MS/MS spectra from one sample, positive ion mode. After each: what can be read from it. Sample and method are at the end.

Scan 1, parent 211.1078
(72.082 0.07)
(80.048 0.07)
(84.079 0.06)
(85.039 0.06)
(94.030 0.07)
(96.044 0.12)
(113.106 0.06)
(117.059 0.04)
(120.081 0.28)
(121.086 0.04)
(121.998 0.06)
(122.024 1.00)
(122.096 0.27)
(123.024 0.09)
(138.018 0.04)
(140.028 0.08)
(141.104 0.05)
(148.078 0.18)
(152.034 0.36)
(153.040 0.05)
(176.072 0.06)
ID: Tentative composition C10H15N2O3+. A better scan would help confirm this. Retention 1.2 min.
Peak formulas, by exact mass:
85.039 C3H5N2O+
94.030 C5H4NO+
96.044 C5H6NO+
113.106 C6H13N2+ loss of C4H2O3
120.081 C8H10N+ loss of C2H5NO3
122.024 C6H4NO2+ loss of C4H11NO
122.096 C8H12N+ loss of C2H3NO3
138.018 C6H4NO3+ loss of C4H11N
152.034 C7H6NO3+ loss of C3H9N

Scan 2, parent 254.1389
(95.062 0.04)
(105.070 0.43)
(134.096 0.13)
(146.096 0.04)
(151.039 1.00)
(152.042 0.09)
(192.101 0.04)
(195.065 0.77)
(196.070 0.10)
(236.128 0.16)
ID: C13H20NO4+; most likely C13H20NO4 as [M]+. No structure assigned. Likely class: Benzene and substituted derivatives. Retention 0.9 min.
Possible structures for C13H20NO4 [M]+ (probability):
2-(4-hydroxy-3-methoxybenzoyl)oxyethyl-trimethylazanium, COc1cc(C(=O)OCC[N+](C)(C)C)ccc1O (in silico) 0.19
not listed 0.81
Peak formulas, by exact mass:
105.070 C8H9+
134.096 C9H12N+
151.039 C8H7O3+
195.065 C10H11O4+ loss of C3H9N
236.128 C13H18NO3+ loss of H2O

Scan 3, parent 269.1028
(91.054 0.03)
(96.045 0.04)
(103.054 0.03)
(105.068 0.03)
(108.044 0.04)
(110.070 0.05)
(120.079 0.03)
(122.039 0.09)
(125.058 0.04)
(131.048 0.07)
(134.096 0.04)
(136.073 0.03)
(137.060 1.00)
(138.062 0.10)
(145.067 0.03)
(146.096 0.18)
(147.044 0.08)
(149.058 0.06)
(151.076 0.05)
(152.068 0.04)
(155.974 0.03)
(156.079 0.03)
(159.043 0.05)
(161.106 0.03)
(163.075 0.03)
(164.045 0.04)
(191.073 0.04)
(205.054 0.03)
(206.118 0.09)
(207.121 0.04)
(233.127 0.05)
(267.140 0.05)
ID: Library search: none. No confident formula. Small ions: 146.096 C10H12N+. Retention 0.7 min.

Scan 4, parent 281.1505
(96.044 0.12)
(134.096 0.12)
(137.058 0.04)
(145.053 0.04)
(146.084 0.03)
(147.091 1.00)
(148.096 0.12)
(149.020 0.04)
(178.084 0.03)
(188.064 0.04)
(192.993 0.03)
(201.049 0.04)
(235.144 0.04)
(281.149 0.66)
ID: Tentative composition C14H21N2O4+. A better scan would help confirm this. Retention 1.5 min.
Possible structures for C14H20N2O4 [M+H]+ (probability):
COc1cc(C=CC(O)=NCCC(O)CN)ccc1O 0.10
COc1cc(C=CC(=O)N(O)CCCCN)ccc1O 0.09
COc1cc(C=CC(=O)NCC(O)CCN)ccc1O 0.07
not listed 0.74
Peak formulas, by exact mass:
96.044 C5H6NO+
134.096 C9H12N+
147.091 C9H11N2+
235.144 C13H19N2O2+ loss of CH2O2
281.149 C14H21N2O4+ (precursor)

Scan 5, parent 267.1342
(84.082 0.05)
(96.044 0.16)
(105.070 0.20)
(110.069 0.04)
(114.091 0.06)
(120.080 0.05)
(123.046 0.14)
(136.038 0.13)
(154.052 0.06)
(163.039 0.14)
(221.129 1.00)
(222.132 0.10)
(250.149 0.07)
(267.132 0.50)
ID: C13H19N2O4+; most likely C13H18N2O4 as [M+H]+. No structure assigned. Likely class: Carboxylic acids and derivatives. Retention 1.7 min.
Possible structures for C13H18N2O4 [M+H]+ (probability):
4-methyl-2-[(2-pyridin-3-yloxyacetyl)amino]pentanoic acid, CC(C)CC(NC(=O)COc1cccnc1)C(=O)O 0.23
not listed 0.77
Peak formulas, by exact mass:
84.082 C5H10N+
96.044 C5H6NO+
105.070 C8H9+
114.091 C6H12NO+
120.080 C8H10N+
163.039 C9H7O3+
221.129 C12H17N2O2+ loss of CH2O2
267.132 C13H19N2O4+ (precursor)

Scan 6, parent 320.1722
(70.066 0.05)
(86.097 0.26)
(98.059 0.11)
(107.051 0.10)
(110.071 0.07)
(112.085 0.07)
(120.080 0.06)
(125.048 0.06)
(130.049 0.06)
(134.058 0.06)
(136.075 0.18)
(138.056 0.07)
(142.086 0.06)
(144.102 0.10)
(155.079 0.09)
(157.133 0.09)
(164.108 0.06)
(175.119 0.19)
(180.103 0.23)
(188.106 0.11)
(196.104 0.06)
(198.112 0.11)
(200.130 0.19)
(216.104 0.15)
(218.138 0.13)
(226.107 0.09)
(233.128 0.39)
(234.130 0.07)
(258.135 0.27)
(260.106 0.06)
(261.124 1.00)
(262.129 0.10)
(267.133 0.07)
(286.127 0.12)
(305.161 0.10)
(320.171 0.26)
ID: Tentative composition C15H22N5O3+. Retention 0.4 min.
Possible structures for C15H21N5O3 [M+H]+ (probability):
N=C(N)NCCCC1NC(=O)C(Cc2ccc(O)cc2)NC1=O 0.39
not listed 0.61
Peak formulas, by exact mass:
70.066 C4H8N+
86.097 C5H12N+
110.071 C5H8N3+
120.080 C8H10N+
130.049 C5H8NO3+
136.075 C8H10NO+
142.086 C7H12NO2+
144.102 C7H14NO2+
157.133 C8H17N2O+
164.108 C10H14NO+
175.119 C6H15N4O2+
180.103 C10H14NO2+
188.106 C10H12N4+•
198.112 C10H16NO3+
233.128 C13H17N2O2+ loss of C2H5N3O
258.135 C13H16N5O+ loss of C2H6O2
261.124 C14H17N2O3+ loss of CH5N3
320.171 C15H22N5O3+ (precursor)

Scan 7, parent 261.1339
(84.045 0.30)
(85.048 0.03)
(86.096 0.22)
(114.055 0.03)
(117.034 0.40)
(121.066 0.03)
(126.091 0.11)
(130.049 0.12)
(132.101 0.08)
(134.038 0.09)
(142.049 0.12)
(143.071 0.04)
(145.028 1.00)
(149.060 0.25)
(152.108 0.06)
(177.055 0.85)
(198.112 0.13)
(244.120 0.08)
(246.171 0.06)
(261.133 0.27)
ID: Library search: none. No confident formula. Small ions: 152.108 C9H14NO+, 86.096 C5H12N+, 84.045 C4H6NO+. Often a marker: 86.096 (leucine or isoleucine immonium), 84.045 (glutamate or glutamine fragment); isomers are possible. Retention 1.1 min.

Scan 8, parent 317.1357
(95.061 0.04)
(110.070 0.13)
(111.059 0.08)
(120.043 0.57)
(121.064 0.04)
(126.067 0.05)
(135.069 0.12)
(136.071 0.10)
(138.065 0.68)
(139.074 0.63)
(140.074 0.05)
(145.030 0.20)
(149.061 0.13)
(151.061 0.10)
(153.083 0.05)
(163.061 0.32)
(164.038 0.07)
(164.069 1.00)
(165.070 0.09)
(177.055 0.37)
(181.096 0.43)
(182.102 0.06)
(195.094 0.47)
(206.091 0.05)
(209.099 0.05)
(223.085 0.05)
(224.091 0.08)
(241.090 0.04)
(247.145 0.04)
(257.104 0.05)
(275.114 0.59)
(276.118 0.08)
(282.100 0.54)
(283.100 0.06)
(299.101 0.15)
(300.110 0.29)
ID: Tentative composition C14H17N6O3+. Retention 2.8 min.
Peak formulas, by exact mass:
95.061 C5H7N2+
110.070 C5H8N3+
120.043 C5H4N4+•
121.064 C8H9O+
126.067 C5H8N3O+
135.069 C8H9NO+•
136.071 C3H10N3O3+
139.074 C6H9N3O+•
151.061 C6H7N4O+
163.061 C7H7N4O+
164.069 C7H8N4O+•
177.055 C10H9O3+
257.104 C13H13N4O2+ loss of CH4N2O
275.114 C13H15N4O3+ loss of CH2N2
282.100 C14H12N5O2+ loss of H2O + NH3
299.101 C14H13N5O3+•
300.110 C14H14N5O3+ loss of NH3

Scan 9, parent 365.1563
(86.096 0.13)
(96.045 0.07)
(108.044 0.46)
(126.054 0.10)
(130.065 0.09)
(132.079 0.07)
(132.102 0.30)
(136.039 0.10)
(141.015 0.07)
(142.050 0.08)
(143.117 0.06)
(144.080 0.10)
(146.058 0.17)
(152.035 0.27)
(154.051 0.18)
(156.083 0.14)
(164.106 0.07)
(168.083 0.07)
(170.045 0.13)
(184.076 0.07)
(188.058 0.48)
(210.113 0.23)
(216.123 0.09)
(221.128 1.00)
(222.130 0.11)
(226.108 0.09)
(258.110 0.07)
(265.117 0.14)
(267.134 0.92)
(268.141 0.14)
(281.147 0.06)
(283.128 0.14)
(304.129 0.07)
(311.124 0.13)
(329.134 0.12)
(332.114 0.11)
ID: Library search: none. No confident formula. Losses from the precursor: 2 H2O to 329.134, 3 H2O to 311.124. Small ions: 154.051 C7H8NO3+, 144.080 C10H10N+, 142.050 C6H8NO3+, 132.102 C6H14NO2+, 130.065 C9H8N+, 96.045 C5H6NO+. Retention 0.8 min.

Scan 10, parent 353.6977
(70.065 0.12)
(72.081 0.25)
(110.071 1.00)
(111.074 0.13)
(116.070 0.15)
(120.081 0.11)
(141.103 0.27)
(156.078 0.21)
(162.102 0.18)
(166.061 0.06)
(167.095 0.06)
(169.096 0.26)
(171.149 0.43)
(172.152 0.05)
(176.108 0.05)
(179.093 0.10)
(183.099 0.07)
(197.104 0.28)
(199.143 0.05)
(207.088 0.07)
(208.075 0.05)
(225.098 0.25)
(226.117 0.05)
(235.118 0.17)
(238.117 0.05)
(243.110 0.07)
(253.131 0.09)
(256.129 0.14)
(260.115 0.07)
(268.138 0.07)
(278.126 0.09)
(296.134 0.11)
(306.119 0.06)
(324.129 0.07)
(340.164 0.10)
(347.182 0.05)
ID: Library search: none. No confident formula. Small ions: 120.081 C8H10N+, 116.070 C5H10NO2+, 110.071 C5H8N3+, 72.081 C4H10N+, 70.065 C4H8N+. Often a marker: 110.071 (histidine immonium); isomers are possible. Retention 0.9 min.

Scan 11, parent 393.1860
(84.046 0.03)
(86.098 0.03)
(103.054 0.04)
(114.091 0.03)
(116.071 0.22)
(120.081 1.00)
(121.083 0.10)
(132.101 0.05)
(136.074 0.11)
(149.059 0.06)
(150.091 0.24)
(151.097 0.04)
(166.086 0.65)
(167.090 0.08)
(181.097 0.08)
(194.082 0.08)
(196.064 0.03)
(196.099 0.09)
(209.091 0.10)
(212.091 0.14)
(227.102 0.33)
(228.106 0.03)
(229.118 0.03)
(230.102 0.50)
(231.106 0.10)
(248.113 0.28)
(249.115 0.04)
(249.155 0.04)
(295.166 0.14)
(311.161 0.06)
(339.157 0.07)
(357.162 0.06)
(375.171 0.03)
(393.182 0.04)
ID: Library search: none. Tentative formulas, best first: C16H29N2O9+, score 0.10. Small ions: 120.081 C8H10N+, 116.071 C5H10NO2+. Often a marker: 120.081 (phenylalanine immonium); isomers are possible. Retention 0.6 min.

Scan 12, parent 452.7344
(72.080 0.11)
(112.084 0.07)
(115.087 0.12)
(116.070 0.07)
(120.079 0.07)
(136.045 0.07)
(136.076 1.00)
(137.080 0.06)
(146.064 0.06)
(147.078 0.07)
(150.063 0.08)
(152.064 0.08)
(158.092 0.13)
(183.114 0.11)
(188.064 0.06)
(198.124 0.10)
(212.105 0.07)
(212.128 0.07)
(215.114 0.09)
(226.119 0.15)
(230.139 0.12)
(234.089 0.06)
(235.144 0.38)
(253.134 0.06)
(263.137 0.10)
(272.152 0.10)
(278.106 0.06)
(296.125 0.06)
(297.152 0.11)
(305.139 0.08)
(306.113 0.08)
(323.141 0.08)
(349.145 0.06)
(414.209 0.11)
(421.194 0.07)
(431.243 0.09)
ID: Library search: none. No confident formula. Small ions: 158.092 C6H12N3O2+, 136.076 C8H10NO+, 115.087 C5H11N2O+. Often a marker: 136.076 (tyrosine immonium); isomers are possible. Retention 1.0 min.

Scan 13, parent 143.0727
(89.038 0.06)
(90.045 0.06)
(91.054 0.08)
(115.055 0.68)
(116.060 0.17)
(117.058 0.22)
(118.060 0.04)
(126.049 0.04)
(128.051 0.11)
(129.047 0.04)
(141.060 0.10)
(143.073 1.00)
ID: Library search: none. No confident formula. Small ions: 89.038 C7H5+. Retention 1.9 min.

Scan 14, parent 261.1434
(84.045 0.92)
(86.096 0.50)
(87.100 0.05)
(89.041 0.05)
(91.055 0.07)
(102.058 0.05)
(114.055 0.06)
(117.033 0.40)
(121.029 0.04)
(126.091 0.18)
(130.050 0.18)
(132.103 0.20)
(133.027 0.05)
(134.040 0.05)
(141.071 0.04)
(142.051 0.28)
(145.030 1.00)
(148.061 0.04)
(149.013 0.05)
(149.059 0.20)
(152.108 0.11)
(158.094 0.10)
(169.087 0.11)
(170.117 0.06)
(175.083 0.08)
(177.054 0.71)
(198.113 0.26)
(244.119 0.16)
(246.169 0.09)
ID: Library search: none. No confident formula. Small ions: 170.117 C9H16NO2+, 152.108 C9H14NO+, 130.050 C5H8NO3+, 126.091 C7H12NO+, 114.055 C5H8NO2+, 86.096 C5H12N+. Often a marker: 86.096 (leucine or isoleucine immonium); isomers are possible. Retention 1.1 min.

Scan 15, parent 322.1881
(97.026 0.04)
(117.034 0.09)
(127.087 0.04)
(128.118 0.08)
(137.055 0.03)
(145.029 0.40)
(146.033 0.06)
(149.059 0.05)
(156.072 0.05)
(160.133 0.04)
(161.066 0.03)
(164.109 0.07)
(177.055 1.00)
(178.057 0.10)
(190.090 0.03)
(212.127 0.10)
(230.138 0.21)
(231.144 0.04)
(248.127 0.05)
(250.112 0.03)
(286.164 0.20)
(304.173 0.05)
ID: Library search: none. Tentative formulas, best first: C15H24N5O3+, score 0.09. Small ions: 128.118 C6H14N3+. Retention 2.8 min.

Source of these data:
Source given for the study: food metagenome
Acquired on: maXis
Extract: ethanol-water
Material: food
Method: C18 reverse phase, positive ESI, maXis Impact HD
Study: GFOP - Food - Plate1-26;28
